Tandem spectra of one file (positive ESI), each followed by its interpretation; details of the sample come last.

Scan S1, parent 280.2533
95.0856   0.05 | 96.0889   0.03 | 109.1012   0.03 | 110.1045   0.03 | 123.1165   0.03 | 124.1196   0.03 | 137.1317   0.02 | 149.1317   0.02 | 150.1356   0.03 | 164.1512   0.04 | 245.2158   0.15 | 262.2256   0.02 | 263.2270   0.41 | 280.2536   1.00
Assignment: Best ion formula, uncertain: C18H32NO+. What was isolated is the M+2 isotope of that ion. Retention time: 617 s.

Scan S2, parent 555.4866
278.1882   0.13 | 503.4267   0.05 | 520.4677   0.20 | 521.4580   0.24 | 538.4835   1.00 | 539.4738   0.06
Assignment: [M+H]+ of C36H62N2O2; a weak lead is N-[2-(5-hydroxy-1H-indol-3-yl)ethyl]hexacosanamide, CCCCCCCCCCCCCCCCCCCCCCCCCC(=O)NCCc1c[nH]c2ccc(O)cc12 or something close to it. A better scan would help confirm this. Estimated probability 0.50. Retention time: 620 s.
Peak formulas, by exact mass: 521.4580 = C36H59NO+•; 538.4835 = C36H62N2O+•
Possible structures for C36H62N2O2 [M+H]+ (probability): N-[2-(5-hydroxy-1H-indol-3-yl)ethyl]hexacosanamide, CCCCCCCCCCCCCCCCCCCCCCCCCC(=O)NCCc1c[nH]c2ccc(O)cc12, p=0.31; something else, p=0.69

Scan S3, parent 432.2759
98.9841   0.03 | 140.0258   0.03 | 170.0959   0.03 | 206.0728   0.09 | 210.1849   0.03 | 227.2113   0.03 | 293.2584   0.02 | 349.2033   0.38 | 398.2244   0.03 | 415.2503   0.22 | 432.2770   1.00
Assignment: Precursor loses NH3 to 415.2503. Candidate ion formulas, none certain: C25H39ClN3O+ (77% of fragment height). If right, neutral C25H38ClN3O, [M+H]+. Under C25H39ClN3O+: main product ions: 415.2503 C25H36ClN2O+, 349.2033 C20H30ClN2O+, 293.2584 C18H33N2O+, 227.2113 C13H27N2O+, 210.1849 C13H24NO+, 206.0728 C12H13ClN+, 170.0959 C12H12N+, 140.0258 C7H7ClN+. Retention time: 623 s.

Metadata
Organism or sample type: Mus musculus
MS platform: LTQ Orbitrap Velos
Study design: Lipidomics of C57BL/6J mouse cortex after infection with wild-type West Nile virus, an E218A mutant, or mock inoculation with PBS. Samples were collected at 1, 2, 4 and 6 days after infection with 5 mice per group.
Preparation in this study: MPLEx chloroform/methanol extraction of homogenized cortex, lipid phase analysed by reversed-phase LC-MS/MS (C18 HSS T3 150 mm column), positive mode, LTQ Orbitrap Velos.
Time: 2 days
Material: brain cortex
Method: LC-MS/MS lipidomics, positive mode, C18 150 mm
Treatment: wild-type West Nile virus
Extract: MPLEx chloroform/methanol, lipid phase
Strain: C57BL/6J
Project: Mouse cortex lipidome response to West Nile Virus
Tags: omics, lipidomics, WNV
Repository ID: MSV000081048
